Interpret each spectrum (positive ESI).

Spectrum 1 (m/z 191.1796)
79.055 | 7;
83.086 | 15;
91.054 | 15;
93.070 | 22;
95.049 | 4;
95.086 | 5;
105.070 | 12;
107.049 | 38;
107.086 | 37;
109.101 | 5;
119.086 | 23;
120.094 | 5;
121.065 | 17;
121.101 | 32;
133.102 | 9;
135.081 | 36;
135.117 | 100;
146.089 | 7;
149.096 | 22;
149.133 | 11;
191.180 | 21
Ion formula C14H23+; adduct and structure open. This scan alone may not settle the call. Estimated probability 0.96. Retention 11.3 min.
Peak assignments: 79.055 = C6H7+ | 83.086 = C6H11+ | 91.054 = C7H7+ | 93.070 = C7H9+ | 95.086 = C7H11+ | 105.070 = C8H9+ | 107.086 = C8H11+ | 109.101 = C8H13+ | 119.086 = C9H11+ | 121.101 = C9H13+ | 133.102 = C10H13+ | 135.117 = C10H15+ | 149.133 = C11H17+ | 191.180 = precursor

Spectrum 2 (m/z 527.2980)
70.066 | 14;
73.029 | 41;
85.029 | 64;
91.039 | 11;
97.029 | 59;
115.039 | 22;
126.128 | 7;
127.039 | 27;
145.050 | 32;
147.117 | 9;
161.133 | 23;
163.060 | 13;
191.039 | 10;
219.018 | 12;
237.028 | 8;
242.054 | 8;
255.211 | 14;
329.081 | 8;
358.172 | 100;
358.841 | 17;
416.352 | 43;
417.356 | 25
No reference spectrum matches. No formula scored well. Low-mass fragments fit 161.133 C12H17+, 147.117 C11H15+, 126.128 C8H16N+, 115.039 C5H7O3+, 97.029 C5H5O2+, 91.039 C3H7O3+, 85.029 C4H5O2+, 73.029 C3H5O2+, 70.066 C4H8N+. Retention 8.6 min.

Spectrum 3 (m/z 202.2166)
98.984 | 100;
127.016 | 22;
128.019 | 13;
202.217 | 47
Ion formula probably C12H28NO+. Some main peaks are unassigned, so the spectrum may be mixed. Retention 9.0 min.

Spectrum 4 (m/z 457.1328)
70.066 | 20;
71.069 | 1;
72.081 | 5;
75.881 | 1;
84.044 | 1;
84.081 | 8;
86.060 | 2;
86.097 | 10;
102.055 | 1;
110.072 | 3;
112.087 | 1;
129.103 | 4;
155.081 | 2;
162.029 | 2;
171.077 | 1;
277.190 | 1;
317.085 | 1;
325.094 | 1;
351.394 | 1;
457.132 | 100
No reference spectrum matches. Candidate ion formulas, none certain: C16H21N6O10+, score 0.18. Low-mass fragments fit 171.077 C7H11N2O3+, 162.029 C7H4N3O2+, 129.103 C6H13N2O+, 112.087 C5H10N3+, 110.072 C5H8N3+, 102.055 C4H8NO2+, 86.097 C5H12N+, 86.060 C4H8NO+, 84.081 C5H10N+, 84.044 C4H6NO+, 72.081 C4H10N+, 70.066 C4H8N+. Retention 7.5 min.

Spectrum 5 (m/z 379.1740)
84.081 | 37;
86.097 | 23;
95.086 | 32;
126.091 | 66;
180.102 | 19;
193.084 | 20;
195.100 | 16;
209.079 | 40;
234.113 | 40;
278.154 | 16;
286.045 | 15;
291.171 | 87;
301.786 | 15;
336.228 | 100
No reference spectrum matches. No formula scored well. Low-mass fragments fit 95.086 C7H11+, 86.097 C5H12N+, 84.081 C5H10N+. Retention 14.6 min.

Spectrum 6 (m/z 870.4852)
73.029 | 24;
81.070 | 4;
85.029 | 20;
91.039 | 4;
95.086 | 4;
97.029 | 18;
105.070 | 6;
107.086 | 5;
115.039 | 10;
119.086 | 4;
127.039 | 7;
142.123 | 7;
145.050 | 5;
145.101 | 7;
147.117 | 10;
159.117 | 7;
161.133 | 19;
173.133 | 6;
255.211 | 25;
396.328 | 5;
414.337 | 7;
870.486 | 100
Ion C44H72NO16+, likely [M+H]+ of C44H71NO16; structure open. Likely class: Steroids and steroid derivatives. Estimated probability 0.86. Retention 8.4 min.
Peak assignments: 73.029 = C3H5O2+ | 81.070 = C6H9+ | 85.029 = C4H5O2+ | 91.039 = C3H7O3+ | 95.086 = C7H11+ | 97.029 = C5H5O2+ | 105.070 = C8H9+ | 107.086 = C8H11+ | 115.039 = C5H7O3+ | 119.086 = C9H11+ | 127.039 = C6H7O3+ | 142.123 = C8H16NO+ | 145.050 = C6H9O4+ | 145.101 = C11H13+ | 147.117 = C11H15+ | 159.117 = C12H15+ | 161.133 = C12H17+ | 173.133 = C13H17+ | 255.211 = C19H27+ | 396.328 = C27H42NO+ | 414.337 = C27H44NO2+ | 870.486 = precursor

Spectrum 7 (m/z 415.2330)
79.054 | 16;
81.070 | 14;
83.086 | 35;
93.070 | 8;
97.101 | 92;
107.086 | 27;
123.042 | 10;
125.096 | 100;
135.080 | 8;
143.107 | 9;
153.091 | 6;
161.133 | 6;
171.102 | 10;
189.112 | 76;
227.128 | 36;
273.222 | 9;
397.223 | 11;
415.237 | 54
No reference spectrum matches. Candidate ion formulas, none certain: C21H35O8+, score 0.85. Assuming C21H35O8+: assigned ions: 397.223 C21H33O7+, 273.222 C19H29O+, 227.128 C12H19O4+, 189.112 C9H17O4+, 171.102 C9H15O3+, 161.133 C12H17+, 153.091 C9H13O2+, 143.107 C8H15O2+, 135.080 C9H11O+, 125.096 C8H13O+, 107.086 C8H11+, 97.101 C7H13+, 93.070 C7H9+, 83.086 C6H11+, 81.070 C6H9+, 79.054 C6H7+. Losses from the precursor: H2O to 397.223. Retention 10.0 min.

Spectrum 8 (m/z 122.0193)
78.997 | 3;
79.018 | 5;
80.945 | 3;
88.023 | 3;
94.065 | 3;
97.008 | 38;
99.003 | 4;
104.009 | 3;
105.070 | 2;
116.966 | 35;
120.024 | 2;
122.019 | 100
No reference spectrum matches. No formula scored well. Retention 7.1 min.

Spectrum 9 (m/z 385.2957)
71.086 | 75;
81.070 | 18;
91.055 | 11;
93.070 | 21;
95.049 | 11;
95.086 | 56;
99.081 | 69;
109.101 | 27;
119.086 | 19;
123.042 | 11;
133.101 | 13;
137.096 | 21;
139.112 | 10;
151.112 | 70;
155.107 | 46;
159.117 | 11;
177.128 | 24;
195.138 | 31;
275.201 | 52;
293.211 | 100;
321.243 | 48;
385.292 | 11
Ion formula probably C22H41O5+. Estimated probability 0.54. Retention 12.8 min.
Peak assignments: 71.086 = C5H11+ | 81.070 = C6H9+ | 91.055 = C7H7+ | 93.070 = C7H9+ | 95.049 = C6H7O+ | 95.086 = C7H11+ | 99.081 = C6H11O+ | 109.101 = C8H13+ | 119.086 = C9H11+ | 133.101 = C10H13+ | 137.096 = C9H13O+ | 139.112 = C9H15O+ | 151.112 = C10H15O+ | 155.107 = C9H15O2+ | 159.117 = C12H15+ | 177.128 = C12H17O+ | 195.138 = C12H19O2+ | 321.243 = C20H33O3+ | 385.292 = precursor

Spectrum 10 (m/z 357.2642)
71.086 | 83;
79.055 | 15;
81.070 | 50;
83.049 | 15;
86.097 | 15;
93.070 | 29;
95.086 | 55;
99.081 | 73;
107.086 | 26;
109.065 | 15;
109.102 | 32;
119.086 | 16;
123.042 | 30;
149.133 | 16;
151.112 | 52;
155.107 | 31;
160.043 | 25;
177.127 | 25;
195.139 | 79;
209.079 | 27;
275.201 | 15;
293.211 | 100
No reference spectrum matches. No formula scored well. Low-mass fragments fit 155.107 C9H15O2+, 151.112 C10H15O+, 149.133 C11H17+, 119.086 C9H11+, 109.102 C8H13+, 109.065 C7H9O+, 107.086 C8H11+, 99.081 C6H11O+, 95.086 C7H11+, 93.070 C7H9+, 86.097 C5H12N+, 83.049 C5H7O+, 81.070 C6H9+, 79.055 C6H7+, 71.086 C5H11+. Retention 11.4 min.

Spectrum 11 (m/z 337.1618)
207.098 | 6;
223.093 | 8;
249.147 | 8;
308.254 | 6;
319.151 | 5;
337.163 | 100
Ion formula probably C16H26NaO6+. This scan alone may not settle the call. Retention 15.0 min.

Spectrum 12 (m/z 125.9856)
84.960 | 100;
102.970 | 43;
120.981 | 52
Probably not a sample metabolite as such: calcium adduct ion, CaC3H4NO2+. Estimated probability 0.65. Retention 10.7 min.

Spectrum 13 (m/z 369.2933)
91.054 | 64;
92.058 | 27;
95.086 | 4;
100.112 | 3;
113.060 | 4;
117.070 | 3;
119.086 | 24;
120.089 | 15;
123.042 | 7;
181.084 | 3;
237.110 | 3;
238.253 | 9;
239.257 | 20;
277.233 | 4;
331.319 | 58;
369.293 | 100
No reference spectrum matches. No formula scored well. Low-mass fragments fit 119.086 C9H11+, 113.060 C6H9O2+, 95.086 C7H11+, 91.054 C7H7+. Retention 10.5 min.

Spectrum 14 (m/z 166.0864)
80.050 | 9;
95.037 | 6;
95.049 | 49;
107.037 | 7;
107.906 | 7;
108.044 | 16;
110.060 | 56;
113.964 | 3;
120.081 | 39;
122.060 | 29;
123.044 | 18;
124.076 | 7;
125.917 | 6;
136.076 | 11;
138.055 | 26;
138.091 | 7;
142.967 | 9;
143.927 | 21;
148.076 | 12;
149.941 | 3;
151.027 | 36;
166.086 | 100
Ion C9H12NO2+, likely [M+H]+ of C9H11NO2; structure open. Estimated probability 0.89. Retention 6.7 min.
Peak assignments: 80.050 = C5H6N+ | 95.037 = C5H5NO+• | 95.049 = C6H7O+ | 107.037 = C6H5NO+• | 108.044 = C6H6NO+ | 110.060 = C6H8NO+ | 120.081 = C8H10N+ | 122.060 = C7H8NO+ | 123.044 = C7H7O2+ | 124.076 = C7H10NO+ | 136.076 = C8H10NO+ | 138.055 = C7H8NO2+ | 138.091 = C8H12NO+ | 148.076 = C9H10NO+ | 166.086 = precursor

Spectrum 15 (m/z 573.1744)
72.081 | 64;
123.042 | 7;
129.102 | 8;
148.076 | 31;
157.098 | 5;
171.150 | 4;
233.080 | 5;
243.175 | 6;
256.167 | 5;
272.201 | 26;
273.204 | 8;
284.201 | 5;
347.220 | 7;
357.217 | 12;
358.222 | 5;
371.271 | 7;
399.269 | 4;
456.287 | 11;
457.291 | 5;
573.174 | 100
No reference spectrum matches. No formula scored well. Low-mass fragments fit 171.150 C9H19N2O+, 157.098 C7H13N2O2+, 72.081 C4H10N+. Retention 12.1 min.

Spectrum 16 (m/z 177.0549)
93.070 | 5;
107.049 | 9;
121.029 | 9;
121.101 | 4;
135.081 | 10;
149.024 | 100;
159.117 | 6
Tentatively Monoethyl phthalate, CCOC(=O)c1ccccc1C(=O)O (C10H10O4, [M+H-H2O]+). Estimated probability 0.59. Retention 10.9 min.
Chance of each structure for C10H10O4 [M+H-H2O]+: 0.59 Monoethyl phthalate, CCOC(=O)c1ccccc1C(=O)O | 0.41 something else
Peak assignments: 93.070 = C7H9+ | 107.049 = C7H7O+ | 121.029 = C7H5O2+ | 149.024 = C8H5O3+

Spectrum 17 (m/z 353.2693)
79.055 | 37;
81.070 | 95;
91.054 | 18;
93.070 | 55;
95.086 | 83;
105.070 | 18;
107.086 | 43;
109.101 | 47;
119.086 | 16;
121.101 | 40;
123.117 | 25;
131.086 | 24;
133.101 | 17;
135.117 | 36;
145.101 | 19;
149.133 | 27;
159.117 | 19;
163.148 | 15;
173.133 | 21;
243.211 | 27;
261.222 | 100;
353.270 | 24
Tentatively the lipid MG 18:3 (C21H36O4, [M+H]+). Estimated probability 0.57. Retention 11.1 min.
Peak assignments: 79.055 = C6H7+ | 81.070 = C6H9+ | 91.054 = C7H7+ | 93.070 = C7H9+ | 95.086 = C7H11+ | 105.070 = C8H9+ | 107.086 = C8H11+ | 109.101 = C8H13+ | 119.086 = C9H11+ | 121.101 = C9H13+ | 123.117 = C9H15+ | 131.086 = C10H11+ | 133.101 = C10H13+ | 135.117 = C10H15+ | 145.101 = C11H13+ | 149.133 = C11H17+ | 159.117 = C12H15+ | 163.148 = C12H19+ | 173.133 = C13H17+ | 243.211 = C18H27+ | 261.222 = C18H29O+ | 353.270 = precursor

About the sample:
Acquired on: Q Exactive
Run details: run type: pooled QC; method: Scherzo column, positive ESI, Q Exactive
Project: Tomato Endophyte Positive Mode
Keywords: Tomato, Endophyte
